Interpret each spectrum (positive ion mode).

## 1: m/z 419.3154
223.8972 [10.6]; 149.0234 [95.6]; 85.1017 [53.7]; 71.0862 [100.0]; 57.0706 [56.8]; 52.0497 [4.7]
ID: Likely formula C26H42O4 ([M+H]+, ion C26H43O4+). RT 5.4 min.
Structure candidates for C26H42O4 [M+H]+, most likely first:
Diisononyl phthalate, CC(C)CCCCCCOC(=O)c1ccccc1C(=O)OCCCCCCC(C)C: 0.30
Bis(3,5,5-trimethylhexyl) phthalate, CC(CCOC(=O)c1ccccc1C(=O)OCCC(C)CC(C)(C)C)CC(C)(C)C: 0.05
bis(2,4-dimethylheptyl) benzene-1,2-dicarboxylate, CCCC(C)CC(C)COC(=O)c1ccccc1C(=O)OCC(C)CC(C)CCC: 0.03
not listed: 0.62
Peaks:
57.0706 C4H9+
71.0862 C5H11+
85.1017 C6H13+
149.0234 C8H5O3+

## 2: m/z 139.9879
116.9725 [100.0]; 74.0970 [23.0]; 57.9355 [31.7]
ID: Likely inorganic or metal-containing ion. This scan alone may not settle the call. RT 5.2 min.

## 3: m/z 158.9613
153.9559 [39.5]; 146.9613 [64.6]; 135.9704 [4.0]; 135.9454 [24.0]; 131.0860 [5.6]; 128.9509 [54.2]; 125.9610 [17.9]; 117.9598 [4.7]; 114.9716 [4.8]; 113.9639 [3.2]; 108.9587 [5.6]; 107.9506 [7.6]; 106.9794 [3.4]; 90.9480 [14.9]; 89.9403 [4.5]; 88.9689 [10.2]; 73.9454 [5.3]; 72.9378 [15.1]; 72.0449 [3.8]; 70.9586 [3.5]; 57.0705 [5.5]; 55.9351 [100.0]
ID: Likely inorganic or metal-containing ion. RT 5.1 min.

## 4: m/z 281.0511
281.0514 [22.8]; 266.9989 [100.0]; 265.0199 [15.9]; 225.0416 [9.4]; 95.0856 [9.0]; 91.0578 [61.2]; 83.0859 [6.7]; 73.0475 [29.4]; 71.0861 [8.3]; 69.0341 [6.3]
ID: Likely siloxane background ion. RT 5.5 min.

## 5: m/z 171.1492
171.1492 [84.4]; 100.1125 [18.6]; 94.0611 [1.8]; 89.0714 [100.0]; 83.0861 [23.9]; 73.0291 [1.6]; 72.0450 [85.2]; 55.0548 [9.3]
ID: Likely formula C9H18N2O ([M+H]+, ion C9H19N2O+). RT 5.3 min.
Structure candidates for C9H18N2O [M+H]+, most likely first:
3-Cyclohexyl-1,1-dimethylurea, CN(C)C(=O)NC1CCCCC1: 0.28
not listed: 0.72
Peaks:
55.0548 C4H7+
72.0450 C3H6NO+ loss of C6H13N
83.0861 C6H11+ loss of C3H8N2O
89.0714 C3H9N2O+ loss of C6H10
100.1125 C6H14N+ loss of C3H5NO
171.1492 precursor

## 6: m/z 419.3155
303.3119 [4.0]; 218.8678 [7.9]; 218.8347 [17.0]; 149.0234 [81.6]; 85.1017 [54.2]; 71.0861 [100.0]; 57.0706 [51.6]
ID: Likely formula C26H42O4 ([M+H]+, ion C26H43O4+). Class: Benzene and substituted derivatives. RT 5.5 min.
Structure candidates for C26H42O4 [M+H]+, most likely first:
Diisononyl phthalate, CC(C)CCCCCCOC(=O)c1ccccc1C(=O)OCCCCCCC(C)C: 0.30
Bis(3,5,5-trimethylhexyl) phthalate, CC(CCOC(=O)c1ccccc1C(=O)OCCC(C)CC(C)(C)C)CC(C)(C)C: 0.05
bis(2,4-dimethylheptyl) benzene-1,2-dicarboxylate, CCCC(C)CC(C)COC(=O)c1ccccc1C(=O)OCC(C)CC(C)CCC: 0.03
not listed: 0.62
Peaks:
57.0706 C4H9+
71.0861 C5H11+
85.1017 C6H13+
149.0234 C8H5O3+

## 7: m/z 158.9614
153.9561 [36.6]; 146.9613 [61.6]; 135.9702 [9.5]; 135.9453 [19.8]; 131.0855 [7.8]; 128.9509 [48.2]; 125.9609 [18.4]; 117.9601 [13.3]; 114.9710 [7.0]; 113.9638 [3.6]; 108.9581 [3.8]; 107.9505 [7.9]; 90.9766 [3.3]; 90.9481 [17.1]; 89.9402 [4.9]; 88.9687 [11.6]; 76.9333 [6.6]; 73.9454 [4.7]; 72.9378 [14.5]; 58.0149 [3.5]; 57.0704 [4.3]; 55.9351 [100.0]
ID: Likely inorganic or metal-containing ion. RT 5.5 min.

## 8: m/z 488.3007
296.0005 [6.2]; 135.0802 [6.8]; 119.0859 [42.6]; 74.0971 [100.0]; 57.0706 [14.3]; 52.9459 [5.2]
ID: Tentative formulas, best first: C28H42NO6+ (score 0.56, explains 60%). If C28H42NO6+: main product ions: 135.0802 C9H11O+, 119.0859 C9H11+, 57.0706 C4H9+. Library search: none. RT 5.1 min.

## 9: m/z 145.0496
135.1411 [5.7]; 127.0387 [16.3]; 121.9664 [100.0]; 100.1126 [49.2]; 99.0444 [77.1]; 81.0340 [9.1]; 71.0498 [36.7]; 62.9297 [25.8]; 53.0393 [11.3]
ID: The ion is C6H9O4+. Possibly formed in the source. Some main peaks are unassigned, so the spectrum may be mixed. RT 5.4 min.

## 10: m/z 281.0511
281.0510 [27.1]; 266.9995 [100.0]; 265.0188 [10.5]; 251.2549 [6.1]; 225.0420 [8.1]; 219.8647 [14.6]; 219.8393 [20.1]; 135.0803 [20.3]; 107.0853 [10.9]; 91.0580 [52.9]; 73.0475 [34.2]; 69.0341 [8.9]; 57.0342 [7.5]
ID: Likely siloxane background ion. RT 5.2 min.

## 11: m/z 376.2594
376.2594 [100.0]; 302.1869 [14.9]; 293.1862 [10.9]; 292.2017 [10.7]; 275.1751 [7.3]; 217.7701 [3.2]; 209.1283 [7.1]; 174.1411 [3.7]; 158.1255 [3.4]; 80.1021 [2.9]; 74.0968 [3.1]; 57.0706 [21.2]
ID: [M+H]+ of C21H33N3O3, probably CC(C)(C)C(=O)Nc1cc(NC(=O)C(C)(C)C)cc(NC(=O)C(C)(C)C)c1. RT 5.1 min.
Structure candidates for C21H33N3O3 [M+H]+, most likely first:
CC(C)(C)C(=O)Nc1cc(NC(=O)C(C)(C)C)cc(NC(=O)C(C)(C)C)c1: 0.72
not listed: 0.28
Peaks:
57.0706 C4H9+ (piece *C(C)(C)C)
74.0968 C4H12N+
174.1411 C13H18+•
209.1283 C11H17N2O2+
292.2017 C16H26N3O2+ (piece *Nc1cc(NC(=O)C(C)(C)C)cc(NC(=O)C(C)(C)C)c1)
293.1862 C16H25N2O3+ loss of C5H9N
302.1869 C17H24N3O2+ loss of C4H10O
376.2594 precursor

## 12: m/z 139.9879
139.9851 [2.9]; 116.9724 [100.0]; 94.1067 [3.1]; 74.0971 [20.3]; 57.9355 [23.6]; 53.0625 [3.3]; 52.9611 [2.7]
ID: Likely inorganic or metal-containing ion. This scan alone may not settle the call. RT 5.4 min.

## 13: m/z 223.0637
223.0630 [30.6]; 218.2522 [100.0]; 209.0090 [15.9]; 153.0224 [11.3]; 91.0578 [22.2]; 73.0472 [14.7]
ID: Likely metal adduct ion. This scan alone may not settle the call. RT 5.3 min.

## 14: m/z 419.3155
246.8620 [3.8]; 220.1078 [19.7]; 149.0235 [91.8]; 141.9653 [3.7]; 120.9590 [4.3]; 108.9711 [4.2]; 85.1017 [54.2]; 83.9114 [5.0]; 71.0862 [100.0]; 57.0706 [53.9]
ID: Likely formula C26H42O4 ([M+H]+, ion C26H43O4+). Class: Benzene and substituted derivatives. RT 5.2 min.
Structure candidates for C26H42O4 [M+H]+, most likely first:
Diisononyl phthalate, CC(C)CCCCCCOC(=O)c1ccccc1C(=O)OCCCCCCC(C)C: 0.30
Bis(3,5,5-trimethylhexyl) phthalate, CC(CCOC(=O)c1ccccc1C(=O)OCCC(C)CC(C)(C)C)CC(C)(C)C: 0.05
bis(2,4-dimethylheptyl) benzene-1,2-dicarboxylate, CCCC(C)CC(C)COC(=O)c1ccccc1C(=O)OCC(C)CC(C)CCC: 0.03
not listed: 0.62
Peaks:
57.0706 C4H9+
71.0862 C5H11+
85.1017 C6H13+
149.0235 C8H5O3+

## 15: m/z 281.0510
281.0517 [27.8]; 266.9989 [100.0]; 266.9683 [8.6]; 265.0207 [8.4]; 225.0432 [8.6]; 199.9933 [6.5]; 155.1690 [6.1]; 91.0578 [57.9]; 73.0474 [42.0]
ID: Likely siloxane background ion. RT 5.1 min.

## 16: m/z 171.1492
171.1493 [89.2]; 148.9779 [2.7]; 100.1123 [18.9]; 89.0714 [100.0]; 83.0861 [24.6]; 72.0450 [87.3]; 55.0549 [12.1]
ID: Likely formula C9H18N2O ([M+H]+, ion C9H19N2O+). RT 5.2 min.
Structure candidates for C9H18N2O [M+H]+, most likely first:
3-Cyclohexyl-1,1-dimethylurea, CN(C)C(=O)NC1CCCCC1: 0.28
not listed: 0.72
Peaks:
55.0549 C4H7+
72.0450 C3H6NO+ loss of C6H13N
83.0861 C6H11+ loss of C3H8N2O
89.0714 C3H9N2O+ loss of C6H10
100.1123 C6H14N+ loss of C3H5NO
171.1493 precursor

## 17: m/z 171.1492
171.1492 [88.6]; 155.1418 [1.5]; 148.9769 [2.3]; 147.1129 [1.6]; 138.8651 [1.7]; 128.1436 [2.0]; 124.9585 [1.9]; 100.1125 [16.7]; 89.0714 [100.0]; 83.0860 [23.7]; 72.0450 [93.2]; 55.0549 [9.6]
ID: Likely formula C9H18N2O ([M+H]+, ion C9H19N2O+). RT 5.1 min.
Structure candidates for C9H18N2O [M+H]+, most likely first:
3-Cyclohexyl-1,1-dimethylurea, CN(C)C(=O)NC1CCCCC1: 0.28
not listed: 0.72
Peaks:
55.0549 C4H7+
72.0450 C3H6NO+ loss of C6H13N
83.0860 C6H11+ loss of C3H8N2O
89.0714 C3H9N2O+ loss of C6H10
100.1125 C6H14N+ loss of C3H5NO
171.1492 precursor

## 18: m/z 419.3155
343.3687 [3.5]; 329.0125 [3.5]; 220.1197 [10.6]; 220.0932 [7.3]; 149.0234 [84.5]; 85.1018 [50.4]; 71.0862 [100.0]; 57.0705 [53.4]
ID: Likely formula C26H42O4 ([M+H]+, ion C26H43O4+). RT 5.3 min.
Structure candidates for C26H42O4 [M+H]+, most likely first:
Diisononyl phthalate, CC(C)CCCCCCOC(=O)c1ccccc1C(=O)OCCCCCCC(C)C: 0.30
Bis(3,5,5-trimethylhexyl) phthalate, CC(CCOC(=O)c1ccccc1C(=O)OCCC(C)CC(C)(C)C)CC(C)(C)C: 0.05
bis(2,4-dimethylheptyl) benzene-1,2-dicarboxylate, CCCC(C)CC(C)COC(=O)c1ccccc1C(=O)OCC(C)CC(C)CCC: 0.03
not listed: 0.62
Peaks:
57.0705 C4H9+
71.0862 C5H11+
85.1018 C6H13+
149.0234 C8H5O3+

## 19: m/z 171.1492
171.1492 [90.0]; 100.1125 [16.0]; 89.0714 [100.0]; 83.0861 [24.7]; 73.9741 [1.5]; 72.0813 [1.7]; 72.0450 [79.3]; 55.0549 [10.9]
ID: Likely formula C9H18N2O ([M+H]+, ion C9H19N2O+). RT 5.4 min.
Structure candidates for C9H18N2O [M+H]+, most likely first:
3-Cyclohexyl-1,1-dimethylurea, CN(C)C(=O)NC1CCCCC1: 0.28
not listed: 0.72
Peaks:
55.0549 C4H7+
72.0450 C3H6NO+ loss of C6H13N
83.0861 C6H11+ loss of C3H8N2O
89.0714 C3H9N2O+ loss of C6H10
100.1125 C6H14N+ loss of C3H5NO
171.1492 precursor

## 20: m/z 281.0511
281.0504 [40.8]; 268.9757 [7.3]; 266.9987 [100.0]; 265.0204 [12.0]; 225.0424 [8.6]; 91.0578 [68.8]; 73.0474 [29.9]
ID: Likely siloxane background ion. RT 5.3 min.

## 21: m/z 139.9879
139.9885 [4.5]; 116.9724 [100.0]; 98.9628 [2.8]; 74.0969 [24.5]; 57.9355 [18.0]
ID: Likely inorganic or metal-containing ion. RT 5.5 min.

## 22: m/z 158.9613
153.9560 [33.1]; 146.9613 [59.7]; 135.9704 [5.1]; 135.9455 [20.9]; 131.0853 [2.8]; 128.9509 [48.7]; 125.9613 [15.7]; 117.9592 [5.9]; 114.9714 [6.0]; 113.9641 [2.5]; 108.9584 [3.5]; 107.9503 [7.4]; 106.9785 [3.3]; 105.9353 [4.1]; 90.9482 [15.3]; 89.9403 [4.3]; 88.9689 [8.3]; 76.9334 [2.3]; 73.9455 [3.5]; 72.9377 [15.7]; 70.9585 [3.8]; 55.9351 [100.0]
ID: Likely inorganic or metal-containing ion. RT 5.2 min.

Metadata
The study covers: Botrytis cinerea, Bacillus subtilis
Instrument: Q Exactive HF
Preparation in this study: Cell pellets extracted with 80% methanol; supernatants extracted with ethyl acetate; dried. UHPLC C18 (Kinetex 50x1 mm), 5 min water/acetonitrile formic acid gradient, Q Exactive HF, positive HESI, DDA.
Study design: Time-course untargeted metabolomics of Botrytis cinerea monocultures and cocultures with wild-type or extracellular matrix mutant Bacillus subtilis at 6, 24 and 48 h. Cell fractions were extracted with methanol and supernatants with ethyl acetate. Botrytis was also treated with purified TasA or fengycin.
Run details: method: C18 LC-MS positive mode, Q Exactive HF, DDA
Project: Botrytis-Bacillus - Interaction
